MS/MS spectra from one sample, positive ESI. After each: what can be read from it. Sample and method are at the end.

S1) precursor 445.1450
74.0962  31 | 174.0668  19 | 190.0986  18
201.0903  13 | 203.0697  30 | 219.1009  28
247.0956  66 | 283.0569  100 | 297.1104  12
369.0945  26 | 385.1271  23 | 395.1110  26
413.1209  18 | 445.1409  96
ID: Fragments with one fitting formula: 74.0962 C4H12N+. tR 3.5 min.

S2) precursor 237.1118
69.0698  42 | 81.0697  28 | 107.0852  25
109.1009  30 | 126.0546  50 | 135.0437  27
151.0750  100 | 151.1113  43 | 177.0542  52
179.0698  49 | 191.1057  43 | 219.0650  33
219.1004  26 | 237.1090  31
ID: C13H17O4+; most likely C13H16O4 as [M+H]+. No structure assigned. Estimated probability 0.82. tR 3.7 min.
Assigned peaks: 69.0698 C5H9+ | 81.0697 C6H9+ | 107.0852 C8H11+ | 109.1009 C8H13+ | 135.0437 C8H7O2+ | 151.0750 C9H11O2+ | 151.1113 C10H15O+ | 177.0542 C10H9O3+ | 179.0698 C10H11O3+ | 191.1057 C12H15O2+ | 219.1004 C13H15O3+ | 237.1090 C13H17O4+ (precursor)

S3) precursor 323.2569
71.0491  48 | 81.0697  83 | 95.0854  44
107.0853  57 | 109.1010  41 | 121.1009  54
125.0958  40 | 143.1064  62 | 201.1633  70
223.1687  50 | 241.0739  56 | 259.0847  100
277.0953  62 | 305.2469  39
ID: C20H35O3+; most likely C20H34O3 as [M+H]+. No structure assigned. Estimated probability 0.72. tR 3.8 min.
Assigned peaks: 71.0491 C4H7O+ | 81.0697 C6H9+ | 95.0854 C7H11+ | 107.0853 C8H11+ | 109.1010 C8H13+ | 121.1009 C9H13+ | 125.0958 C8H13O+ | 143.1064 C8H15O2+ | 223.1687 C14H23O2+ | 305.2469 C20H33O2+

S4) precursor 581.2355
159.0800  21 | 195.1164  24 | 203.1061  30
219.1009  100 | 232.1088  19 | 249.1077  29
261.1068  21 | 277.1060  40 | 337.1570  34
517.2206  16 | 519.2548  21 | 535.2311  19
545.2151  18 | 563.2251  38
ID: Ion formula probably C32H37O10+. Estimated probability 0.60. tR 3.9 min.
Assigned peaks: 159.0800 C11H11O+ | 195.1164 C15H15+ | 203.1061 C13H15O2+ | 219.1009 C13H15O3+ | 232.1088 C14H16O3+• | 277.1060 C15H17O5+ | 337.1570 C25H21O+ | 517.2206 C31H33O7+ | 535.2311 C31H35O8+ | 545.2151 C32H33O8+ | 563.2251 C32H35O9+

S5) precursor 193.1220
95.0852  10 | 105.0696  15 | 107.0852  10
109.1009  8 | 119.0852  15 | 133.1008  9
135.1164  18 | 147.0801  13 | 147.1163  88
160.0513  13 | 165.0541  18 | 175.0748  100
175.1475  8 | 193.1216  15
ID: Composition C12H17O2+; not identified further. Estimated probability 1.00. tR 4.0 min.
Assigned peaks: 95.0852 C7H11+ | 105.0696 C8H9+ | 107.0852 C8H11+ | 109.1009 C8H13+ | 119.0852 C9H11+ | 133.1008 C10H13+ | 135.1164 C10H15+ | 147.0801 C10H11O+ | 147.1163 C11H15+ | 193.1216 C12H17O2+ (precursor)

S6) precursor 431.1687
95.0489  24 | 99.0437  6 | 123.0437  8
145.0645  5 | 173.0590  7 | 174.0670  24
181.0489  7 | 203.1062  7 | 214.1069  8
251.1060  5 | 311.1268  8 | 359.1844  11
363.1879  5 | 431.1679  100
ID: Losses from the precursor: C6H12O6 to 251.1060. Fragments with one fitting formula: 123.0437 C7H7O2+, 99.0437 C5H7O2+, 95.0489 C6H7O+. tR 4.3 min.

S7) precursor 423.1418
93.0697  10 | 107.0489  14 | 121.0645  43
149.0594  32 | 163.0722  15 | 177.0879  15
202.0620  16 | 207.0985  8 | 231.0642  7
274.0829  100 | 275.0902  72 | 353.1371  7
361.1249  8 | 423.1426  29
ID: Fragments with one fitting formula: 121.0645 C8H9O+, 107.0489 C7H7O+, 93.0697 C7H9+. tR 4.6 min.

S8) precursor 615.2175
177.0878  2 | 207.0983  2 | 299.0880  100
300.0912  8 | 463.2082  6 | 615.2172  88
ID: Ranked ion formulas (unconfirmed): C33H36NaO10+ (score 0.35, explains 96%). tR 4.6 min.

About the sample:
Organism or sample type: Alternaria
Instrument: Q Exactive
Time: 3 weeks
Extract: ethyl acetate
Method: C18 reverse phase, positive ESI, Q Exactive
Material: fungal culture extract
Dataset: Chemical and Genetic Fungal Diversity
